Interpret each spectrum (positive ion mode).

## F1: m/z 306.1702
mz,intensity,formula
95.0492,2,C6H7O+
96.0808,3,C6H10N+
99.0440,2,C5H7O2+
111.0442,1,C6H7O2+
126.0552,1,C6H8NO2+
206.1175,1,C12H16NO2+
207.1020,1,C12H15O3+ (C5H9NO lost)
225.0759,2,
235.0967,2,C13H15O4+ (C4H9N lost)
243.0862,1,
246.1126,1,C14H16NO3+ (C3H8O lost)
246.1496,1,C15H20NO2+ (C2H4O2 lost)
253.1072,2,
256.1335,1,C16H18NO2+ (CH6O2 lost)
262.1804,1,C16H24NO2+ (CO2 lost)
271.0811,3,
271.1177,2,
274.1449,5,C16H20NO3+ (CH4O lost)
288.1282,3,
288.1608,3,
289.1206,2,
306.1705,100,C17H24NO4+ precursor
Call: Likely formula C17H23NO4 ([M+H]+, ion C17H24NO4+). RT 1.9 min.
Candidates for C17H23NO4 [M+H]+, with the chance of each: 0.18 COC1CC=C2CCN3CCCC4(O)COC(=O)C=C4C23C1 | 0.82 other

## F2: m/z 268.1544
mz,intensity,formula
81.0336,2,C5H5O+
99.0443,2,C5H7O2+
109.0285,2,C6H5O2+
111.0443,3,C6H7O2+
141.0548,15,C7H9O3+
169.0496,2,C8H9O4+ (C6H13N lost)
183.0653,3,C9H11O4+ (C5H11N lost)
194.1176,2,C11H16NO2+ (C3H6O2 lost)
201.0758,5,
204.1011,2,
208.0953,2,
208.1329,3,C12H18NO2+ (C2H4O2 lost)
222.1118,2,C12H16NO3+ (C2H6O lost)
222.1487,3,C13H20NO2+ (CH2O2 lost)
236.0941,2,
250.0686,2,
250.1072,7,
250.1445,6,C14H20NO3+ (H2O lost)
250.1804,3,
251.1034,2,
251.1398,2,
268.1548,100,C14H22NO4+ precursor
Call: Likely formula C14H21NO4 ([M+H]+, ion C14H22NO4+). RT 2.0 min.

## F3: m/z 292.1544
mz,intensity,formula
83.0492,2,C5H7O+
95.0495,2,C6H7O+
97.0648,2,C6H9O+
99.0443,2,C5H7O2+
109.0650,2,C7H9O+
111.0440,2,C6H7O2+
112.0757,2,C6H10NO+
162.0911,2,C10H12NO+
192.0653,2,C10H10NO3+
193.0856,2,C11H13O3+ (C5H9NO lost)
201.0907,2,C13H13O2+ (C3H9NO2 lost)
211.0605,2,
211.0954,2,
239.0917,3,
247.0961,10,C14H15O4+ (C2H7N lost)
257.1022,3,
264.1208,2,
274.1089,5,
274.1483,3,
275.1057,3,
275.1414,2,
292.1553,100,C16H22NO4+ precursor
Call: Ion formula probably C16H22NO4+. RT 2.2 min.

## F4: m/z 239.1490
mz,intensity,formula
89.0598,100,C4H9O2+ (*CCOCCO)
133.0860,44,C6H13O3+ (*CCOCCOCCO)
Call: [M+H]+ of C10H22O6, probably pentaethylene glycol, OCCOCCOCCOCCOCCO. Likely class: Organooxygen compounds. RT 2.0 min.
Candidates for C10H22O6 [M+H]+, with the chance of each: 0.85 pentaethylene glycol, OCCOCCOCCOCCOCCO | 0.15 other

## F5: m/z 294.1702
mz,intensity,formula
95.0491,1,C6H7O+
101.0599,1,C5H9O2+
111.0441,2,C6H7O2+
113.0599,1,C6H9O2+
120.0808,2,C8H10N+
124.0759,1,C7H10NO+
139.0389,1,C7H7O3+
161.0960,2,C11H13O+
203.1065,1,C13H15O2+ (C3H9NO2 lost)
221.1178,2,C13H17O3+ (C3H7NO lost)
230.1185,1,C14H16NO2+ (C2H8O2 lost)
234.1133,1,C13H16NO3+ (C3H8O lost)
234.1468,2,
248.1294,1,
249.0879,1,
249.1219,2,
262.1054,3,
276.0862,2,
276.1250,3,
276.1604,2,C16H22NO3+ (H2O lost)
277.1189,5,
294.1707,100,C16H24NO4+ precursor
Call: Ion formula probably C16H24NO4+. RT 1.9 min.

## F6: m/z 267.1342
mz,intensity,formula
110.0599,2,C6H8NO+
117.0550,3,C5H9O3+
124.0759,2,C7H10NO+
138.0913,4,C8H12NO+
161.0961,2,C11H13O+
177.1026,2,C10H13N2O+ (C3H6O3 lost)
204.1020,2,C12H14NO2+ (CH5NO2 lost)
206.1175,2,C12H16NO2+ (CH3NO2 lost)
207.0769,2,C10H11N2O3+ (C3H8O lost)
207.1152,3,
208.0977,4,C11H14NO3+ (C2H5NO lost)
221.0925,2,C11H13N2O3+ (C2H6O lost)
221.1299,6,
222.1125,4,C12H16NO3+ (CH3NO lost)
231.1164,3,
232.0971,3,C13H14NO3+ (H2O + NH3 lost)
235.1082,8,C12H15N2O3+ (CH4O lost)
249.0874,8,
249.1240,23,C13H17N2O3+ (H2O lost)
249.1591,3,
250.1062,8,
267.1349,100,C13H19N2O4+ precursor
Call: Likely formula C13H18N2O4 ([M+H]+, ion C13H19N2O4+). RT 1.9 min.

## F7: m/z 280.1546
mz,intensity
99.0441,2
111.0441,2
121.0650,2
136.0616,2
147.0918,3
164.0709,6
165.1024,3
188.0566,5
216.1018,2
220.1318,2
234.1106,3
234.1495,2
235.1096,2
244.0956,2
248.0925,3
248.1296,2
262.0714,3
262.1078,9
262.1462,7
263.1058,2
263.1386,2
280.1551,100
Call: Ion formula probably C15H22NO4+. RT 1.9 min.

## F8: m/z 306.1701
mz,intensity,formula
95.0492,1,C6H7O+
96.0808,6,C6H10N+
111.0440,1,C6H7O2+
137.0599,1,C8H9O2+
151.0757,1,C9H11O2+
207.1023,1,C12H15O3+ (C5H9NO lost)
225.0764,2,
228.1385,2,C15H18NO+ (C2H6O3 lost)
235.0970,2,C13H15O4+ (C4H9N lost)
243.0859,1,
253.0704,1,
253.1072,3,
256.1350,2,
261.1232,2,
262.2166,1,
271.0842,2,
271.1185,3,
274.1444,7,C16H20NO3+ (CH4O lost)
288.1307,3,
288.1607,3,C17H22NO3+ (H2O lost)
289.1201,3,
306.1705,100,C17H24NO4+ precursor
Call: Likely formula C17H23NO4 ([M+H]+, ion C17H24NO4+). RT 2.1 min.
Candidates for C17H23NO4 [M+H]+, with the chance of each: 0.18 COC1CC=C2CCN3CCCC4(O)COC(=O)C=C4C23C1 | 0.82 other

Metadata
Source given for the study: Ocean Environmental Samples
Acquired on: Q Exactive
Method: Q Exactive LC-MS
Data set: 220420 PlumesBlooms EnvMetabOrbi
Tags: Ocean
Repository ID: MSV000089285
